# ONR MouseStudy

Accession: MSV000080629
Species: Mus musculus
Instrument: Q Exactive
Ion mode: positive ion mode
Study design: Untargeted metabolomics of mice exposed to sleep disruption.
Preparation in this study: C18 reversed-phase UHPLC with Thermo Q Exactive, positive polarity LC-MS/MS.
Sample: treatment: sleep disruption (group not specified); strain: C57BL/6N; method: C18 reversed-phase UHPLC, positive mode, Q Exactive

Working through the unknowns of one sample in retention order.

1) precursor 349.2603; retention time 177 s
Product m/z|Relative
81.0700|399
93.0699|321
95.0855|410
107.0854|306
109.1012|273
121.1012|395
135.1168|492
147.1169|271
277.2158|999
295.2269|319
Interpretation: By mass alone: 147.1169 C11H15+, 135.1168 C10H15+, 109.1012 C8H13+, 107.0854 C8H11+, 95.0855 C7H11+, 93.0699 C7H9+, 81.0700 C6H9+. No formula scored well. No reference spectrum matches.

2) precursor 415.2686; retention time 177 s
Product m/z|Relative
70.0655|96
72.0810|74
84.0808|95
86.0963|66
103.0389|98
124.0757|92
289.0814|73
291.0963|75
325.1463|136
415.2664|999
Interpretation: By mass alone: 103.0389 C4H7O3+, 86.0963 C5H12N+, 84.0808 C5H10N+, 72.0810 C4H10N+, 70.0655 C4H8N+. No formula scored well. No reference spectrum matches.

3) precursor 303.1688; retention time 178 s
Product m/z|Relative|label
124.0757|229|C7H10NO+
138.0913|32|
180.1019|999|C10H14NO2+
181.1053|113|
303.1693|32|C17H23N2O3+ (precursor)
Interpretation: Best ion formula, uncertain: C17H23N2O3+. May be an in-source fragment. Estimated probability 0.53.

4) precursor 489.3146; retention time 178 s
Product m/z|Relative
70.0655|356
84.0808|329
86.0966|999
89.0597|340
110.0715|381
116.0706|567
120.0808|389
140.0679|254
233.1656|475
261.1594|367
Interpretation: By mass alone: 120.0808 C8H10N+, 116.0706 C5H10NO2+, 89.0597 C4H9O2+, 86.0966 C5H12N+, 84.0808 C5H10N+, 70.0655 C4H8N+. No formula scored well. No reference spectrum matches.

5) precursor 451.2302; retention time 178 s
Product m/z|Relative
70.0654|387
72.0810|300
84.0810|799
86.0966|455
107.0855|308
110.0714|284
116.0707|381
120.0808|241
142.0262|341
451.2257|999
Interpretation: By mass alone: 120.0808 C8H10N+, 116.0707 C5H10NO2+, 107.0855 C8H11+, 86.0966 C5H12N+, 84.0810 C5H10N+, 72.0810 C4H10N+, 70.0654 C4H8N+. No formula scored well. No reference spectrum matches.

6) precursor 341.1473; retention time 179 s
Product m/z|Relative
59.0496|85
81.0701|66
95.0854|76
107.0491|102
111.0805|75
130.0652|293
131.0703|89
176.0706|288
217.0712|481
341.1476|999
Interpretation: By mass alone: 130.0652 C9H8N+, 95.0854 C7H11+, 81.0701 C6H9+, 59.0496 C3H7O+. No formula scored well. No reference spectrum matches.

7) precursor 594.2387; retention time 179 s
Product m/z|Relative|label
126.0219|871|C2H8NO3S+
208.0638|461|C7H14NO4S+
227.1430|204|C16H19O+
317.2260|283|C24H29+
335.2366|999|C24H31O+
336.2397|251|
353.2477|210|C24H33O2+
460.2510|494|C22H38NO9+
478.2623|808|
479.2641|292|
Interpretation: Ion C26H44NO10S2+, likely [M+H]+ of C26H43NO10S2; structure open. Estimated probability 0.79.
Structure candidates for C26H43NO10S2 [M+H]+, most likely first: CC(CCC(=O)NCCS(=O)(=O)O)C1CCC2C3C(OS(=O)(=O)O)CC4CC(=O)CCC4(C)C3CC(O)C12C (in silico) (10%); CC(CCC(=O)NCCS(=O)(=O)O)C1CCC2C3C(=O)CC4CC(OS(=O)(=O)O)CCC4(C)C3CC(O)C12C (in silico) (4%); CC(CCC(=O)NCCS(=O)(=O)O)C1CCC2C3C(O)CC4CC(=O)CCC4(C)C3CC(OS(=O)(=O)O)C12C (in silico) (3%); not listed (83%)

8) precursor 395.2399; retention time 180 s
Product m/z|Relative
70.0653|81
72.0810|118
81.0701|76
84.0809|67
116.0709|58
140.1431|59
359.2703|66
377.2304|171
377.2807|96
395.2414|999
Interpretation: Losses from the precursor: H2O to 377.2304. By mass alone: 140.1431 C9H18N+, 116.0709 C5H10NO2+, 84.0809 C5H10N+, 81.0701 C6H9+, 72.0810 C4H10N+, 70.0653 C4H8N+. No formula scored well. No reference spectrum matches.

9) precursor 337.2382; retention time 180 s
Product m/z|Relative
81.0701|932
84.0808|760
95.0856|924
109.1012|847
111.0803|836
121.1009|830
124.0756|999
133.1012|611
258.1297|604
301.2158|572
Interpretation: Losses from the precursor: 2 H2O to 301.2158. By mass alone: 133.1012 C10H13+, 109.1012 C8H13+, 95.0856 C7H11+, 84.0808 C5H10N+, 81.0701 C6H9+. No formula scored well. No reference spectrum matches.

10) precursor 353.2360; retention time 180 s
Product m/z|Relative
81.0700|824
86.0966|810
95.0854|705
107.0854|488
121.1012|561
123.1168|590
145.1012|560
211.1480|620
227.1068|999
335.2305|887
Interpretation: By mass alone: 145.1012 C11H13+, 123.1168 C9H15+, 107.0854 C8H11+, 95.0854 C7H11+, 86.0966 C5H12N+, 81.0700 C6H9+. No formula scored well. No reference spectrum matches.

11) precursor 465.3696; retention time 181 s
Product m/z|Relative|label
110.0692|63|
152.0517|30|
156.0744|58|
412.3211|61|C27H42NO2+
430.3315|91|C27H44NO3+
447.3589|40|C27H47N2O3+
448.3419|999|C27H46NO4+
449.3452|323|
465.3686|748|C27H49N2O4+ (precursor)
Interpretation: Ion C27H49N2O4+, likely [M+H]+ of C27H48N2O4; structure open. Class: Steroids and steroid derivatives. Estimated probability 0.75.
Structure candidates for C27H48N2O4 [M+H]+, most likely first: CC(CCC(=O)NCCCN)C1CCC2C3C(O)C(O)C4CC(O)CCC4(C)C3CCC12C (in silico) (15%); CC(CCC(=O)NCCCN)C1C(O)CC2C3C(O)CC4CC(O)CCC4(C)C3CCC21C (in silico) (4%); not listed (81%)

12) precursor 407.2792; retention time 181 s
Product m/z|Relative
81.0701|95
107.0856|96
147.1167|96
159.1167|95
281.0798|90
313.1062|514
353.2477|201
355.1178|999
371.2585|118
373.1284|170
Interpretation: Ion C24H39O5+, likely [M+H]+ of C24H38O5; structure open. Some main peaks are unassigned, so the spectrum may be mixed.

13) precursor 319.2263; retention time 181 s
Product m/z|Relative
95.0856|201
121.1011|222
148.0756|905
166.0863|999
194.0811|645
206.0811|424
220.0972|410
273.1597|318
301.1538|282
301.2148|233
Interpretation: Losses from the precursor: H2O to 301.2148. By mass alone: 95.0856 C7H11+. No formula scored well. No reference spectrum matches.

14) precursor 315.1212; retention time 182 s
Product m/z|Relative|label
107.0491|576|C7H7O+
123.0440|307|C7H7O2+
133.0648|933|C9H9O+
145.0649|100|C10H9O+
149.0598|999|C9H9O2+
165.0546|104|C9H9O3+
279.1012|251|C18H15O3+
296.0990|95|
297.1110|229|C18H17O4+
315.1222|95|C18H19O5+ (precursor)
Interpretation: Ion C18H19O5+, likely [M+H]+ of C18H18O5; structure open. Estimated probability 0.96.
Structure candidates for C18H18O5 [M+H]+, most likely first: 4-Hydroxyenterolactone, O=C1OCC(Cc2cccc(O)c2)C1Cc1ccc(O)c(O)c1 (23%); 4'-Hydroxyenterolactone, O=C1OCC(Cc2ccc(O)c(O)c2)C1Cc1cccc(O)c1 (20%); 5-Hydroxyenterolactone, O=C1OCC(Cc2cccc(O)c2)C1Cc1cc(O)cc(O)c1 (6%); 2'-Hydroxyenterolactone, O=C1OCC(Cc2cccc(O)c2O)C1Cc1cccc(O)c1 (5%); not listed (46%)

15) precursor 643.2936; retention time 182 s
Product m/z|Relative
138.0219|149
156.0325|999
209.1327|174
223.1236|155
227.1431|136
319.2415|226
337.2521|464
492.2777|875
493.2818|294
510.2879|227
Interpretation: No formula scored well. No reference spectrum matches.

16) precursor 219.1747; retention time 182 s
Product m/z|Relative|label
107.0491|15|C7H7O+
119.0855|10|C9H11+
121.1011|12|
133.1009|10|C10H13+
183.0723|11|
186.0435|13|
191.1431|10|C13H19O+
203.1431|160|C14H19O+
204.1464|25|
219.1744|999|C15H23O+ (precursor)
Interpretation: Best ion formula, uncertain: C15H23O+. Estimated probability 0.74.
Structure candidates for C15H22O [M+H]+, most likely first: 3,5-Di-tert-butylbenzaldehyde, CC(C)(C)c1cc(C=O)cc(C(C)(C)C)c1 (38%); not listed (62%)

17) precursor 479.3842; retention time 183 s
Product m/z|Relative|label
72.0811|504|C4H10N+
89.1074|64|C4H13N2+
126.0219|137|
426.3370|65|C28H44NO2+
443.3636|87|C28H47N2O2+
444.3489|85|C28H46NO3+
461.3746|110|C28H49N2O3+
462.3581|209|C28H48NO4+
463.3609|70|
479.3842|999|C28H51N2O4+ (precursor)
Interpretation: [M+H]+ of C28H50N2O4; probably Putrescine-CA, CC(CCC(=O)NCCCCN)C1CCC2C3C(O)CC4CC(O)CCC4(C)C3CC(O)C12C or a near isomer. Estimated probability 0.88.
Structure candidates for C28H50N2O4 [M+H]+, most likely first: CC(CCC(=O)NCCCCN)C1CCC2C3C(O)C(O)C4CC(O)CCC4(C)C3CCC12C (in silico) (12%); Putrescine-CA, CC(CCC(=O)NCCCCN)C1CCC2C3C(O)CC4CC(O)CCC4(C)C3CC(O)C12C (3%); not listed (85%)

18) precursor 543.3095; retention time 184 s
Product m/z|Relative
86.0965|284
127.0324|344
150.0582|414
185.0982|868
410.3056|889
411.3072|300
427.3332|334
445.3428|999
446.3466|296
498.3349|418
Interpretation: By mass alone: 86.0965 C5H12N+. No formula scored well. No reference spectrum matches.

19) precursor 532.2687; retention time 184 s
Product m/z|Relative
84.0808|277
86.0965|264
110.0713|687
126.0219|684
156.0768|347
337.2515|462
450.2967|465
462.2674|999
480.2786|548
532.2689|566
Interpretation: By mass alone: 86.0965 C5H12N+, 84.0808 C5H10N+. Ranked ion formulas (unconfirmed): C27H43NNaO6S+, score 0.27. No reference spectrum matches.

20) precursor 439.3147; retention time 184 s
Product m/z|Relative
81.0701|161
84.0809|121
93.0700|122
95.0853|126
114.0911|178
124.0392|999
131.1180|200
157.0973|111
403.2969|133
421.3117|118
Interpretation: By mass alone: 95.0853 C7H11+, 93.0700 C7H9+, 84.0809 C5H10N+, 81.0701 C6H9+. No formula scored well. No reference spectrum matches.

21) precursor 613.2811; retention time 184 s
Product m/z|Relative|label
126.0218|368|C2H8NO3S+
208.0637|137|C7H14NO4S+
209.1323|143|
227.1432|151|C16H19O+
319.2414|212|
337.2520|462|
462.2668|999|C22H40NO9+
463.2701|320|
480.2773|291|C22H42NO10+
498.2879|165|
Interpretation: [M+NH4]+ of C26H45NO10S2; a weak lead is 3-Sulfocholyltaurine, CC(CCC(=O)NCCS(=O)(=O)O)C1CCC2C3C(O)CC4CC(OS(=O)(=O)O)CCC4(C)C3CC(O)C12C or something close to it. Estimated probability 0.52.
Structure candidates for C26H45NO10S2 [M+NH4]+, most likely first: 3-Sulfocholyltaurine, CC(CCC(=O)NCCS(=O)(=O)O)C1CCC2C3C(O)CC4CC(OS(=O)(=O)O)CCC4(C)C3CC(O)C12C (28%); CC(CCC(=O)NCCS(=O)(=O)O)C1CCC2C3C(OS(=O)(=O)O)CC4CC(O)CCC4(C)C3CC(O)C12C (14%); CC(CCC(=O)NCCS(=O)(=O)O)C1CCC2C3C(O)CC4CC(O)CCC4(C)C3CC(OS(=O)(=O)O)C12C (in silico) (3%); not listed (55%)

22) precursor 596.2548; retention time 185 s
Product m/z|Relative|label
126.0218|820|C2H8NO3S+
208.0638|256|C7H14NO4S+
209.1323|290|C16H17+
213.1635|147|C16H21+
227.1431|257|C16H19O+
319.2413|338|C24H31+
337.2520|669|C24H33O+
338.2557|172|
462.2668|999|C22H40NO9+
463.2700|339|
Interpretation: [M+H]+ of C26H45NO10S2; a weak lead is 3-Sulfocholyltaurine, CC(CCC(=O)NCCS(=O)(=O)O)C1CCC2C3C(O)CC4CC(OS(=O)(=O)O)CCC4(C)C3CC(O)C12C or something close to it. Estimated probability 0.52.
Structure candidates for C26H45NO10S2 [M+H]+, most likely first: 3-Sulfocholyltaurine, CC(CCC(=O)NCCS(=O)(=O)O)C1CCC2C3C(O)CC4CC(OS(=O)(=O)O)CCC4(C)C3CC(O)C12C (40%); CC(CCC(=O)NCCS(=O)(=O)O)C1CCC2C3C(OS(=O)(=O)O)CC4CC(O)CCC4(C)C3CC(O)C12C (13%); CC(CCC(=O)NCCS(=O)(=O)O)C1CCC2C3C(OS(=O)(=O)O)C(O)C4CC(O)CCC4(C)C3CCC12C (6%); not listed (41%)

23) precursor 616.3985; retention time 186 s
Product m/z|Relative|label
72.0810|262|C4H10N+
394.3105|138|C19H44N3O3S+
412.3200|128|
430.3316|83|C27H44NO3+
501.4047|169|
502.4072|64|
518.4312|999|C31H56N3O3+
519.4327|425|
536.4415|769|C31H58N3O4+
537.4451|298|
Interpretation: Ion C31H58N3O7S+, likely [M+H]+ of C31H57N3O7S; structure open. Estimated probability 0.87.
Structure candidates for C31H57N3O7S [M+H]+, most likely first: CC(CCC(=O)NCCCCNCCCN)C1CCC2C3C(O)CC4CC(OS(=O)(=O)O)CCC4(C)C3CC(O)C12C (in silico) (7%); CC(CCC(=O)NCCCNCCCCN)C1CCC2C3C(O)CC4CC(OS(=O)(=O)O)CCC4(C)C3CC(O)C12C (in silico) (7%); not listed (86%)

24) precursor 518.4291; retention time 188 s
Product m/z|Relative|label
72.0811|216|C4H10N+
112.0758|48|C6H10NO+
112.1120|53|C7H14N+
126.0218|171|
394.3106|91|
412.3211|86|
448.3420|259|
500.4216|71|C31H54N3O2+
501.4055|144|C31H53N2O3+
518.4313|999|C31H56N3O3+ (precursor)
Interpretation: Best ion formula, uncertain: C31H56N3O3+. Estimated probability 0.77.

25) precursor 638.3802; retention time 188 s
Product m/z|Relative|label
72.0811|241|C4H10N+
345.1446|152|
412.3198|98|
500.4198|94|C29H55N3NaO2+
501.4062|163|C28H57N2O3S+
518.4312|999|C29H57N3NaO3+
519.4345|370|
540.4128|539|C31H55N3NaO3+
541.4164|208|
638.3830|240|C31H57N3NaO7S+ (precursor)
Interpretation: Ion C31H57N3NaO7S+, likely [M+Na]+ of C31H57N3O7S; structure open. Another ion of the same compound would help confirm this. Estimated probability 0.81.

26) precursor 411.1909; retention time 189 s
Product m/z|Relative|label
145.0283|203|C9H5O2+
147.0440|328|C9H7O2+ coumaroyl acylium
177.0546|999|C10H9O3+ feruloyl acylium
178.0579|101|
189.1120|73|C9H17O4+
218.1177|58|C13H16NO2+ (piece *CCCCNC(=O)C=Cc1ccc(O)cc1)
235.1440|273|C13H19N2O2+ (piece *NCCCCNC(=O)C=Cc1ccc(O)cc1)
265.1542|198|C14H21N2O3+
277.2159|74|
279.2311|56|
Interpretation: [M+H]+ of C23H26N2O5, probably COc1cc(C=CC(=O)NCCCCNC(=O)C=Cc2ccc(O)cc2)ccc1O. Estimated probability 0.72.
Structure candidates for C23H26N2O5 [M+H]+, most likely first: COc1cc(C=CC(=O)NCCCCNC(=O)C=Cc2ccc(O)cc2)ccc1O (72%); Coumaroyl feruloylputrescine, COc1cc(C=CC(=O)N(CCCCN)C(=O)C=Cc2ccc(O)cc2)ccc1O (4%); not listed (24%)

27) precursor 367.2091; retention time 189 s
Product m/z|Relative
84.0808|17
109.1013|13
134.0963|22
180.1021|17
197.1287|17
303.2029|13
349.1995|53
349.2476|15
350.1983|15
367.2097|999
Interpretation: Losses from the precursor: H2O to 349.1995. By mass alone: 134.0963 C9H12N+, 109.1013 C8H13+, 84.0808 C5H10N+. No formula scored well. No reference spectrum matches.

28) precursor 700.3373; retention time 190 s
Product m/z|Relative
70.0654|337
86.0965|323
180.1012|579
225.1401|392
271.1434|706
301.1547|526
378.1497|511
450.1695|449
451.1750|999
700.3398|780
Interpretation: By mass alone: 86.0965 C5H12N+, 70.0654 C4H8N+. No formula scored well. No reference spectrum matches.

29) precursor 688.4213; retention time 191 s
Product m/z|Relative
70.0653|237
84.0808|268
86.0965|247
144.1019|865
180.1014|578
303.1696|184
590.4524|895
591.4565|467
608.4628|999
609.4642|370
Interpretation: Losses from the precursor: SO3 to 608.4628. By mass alone: 86.0965 C5H12N+, 84.0808 C5H10N+, 70.0653 C4H8N+. No formula scored well. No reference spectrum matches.

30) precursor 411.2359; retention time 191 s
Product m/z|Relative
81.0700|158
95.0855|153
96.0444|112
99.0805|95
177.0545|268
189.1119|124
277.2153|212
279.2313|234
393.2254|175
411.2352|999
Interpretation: Losses from the precursor: H2O to 393.2254. By mass alone: 95.0855 C7H11+, 81.0700 C6H9+. No formula scored well. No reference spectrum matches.
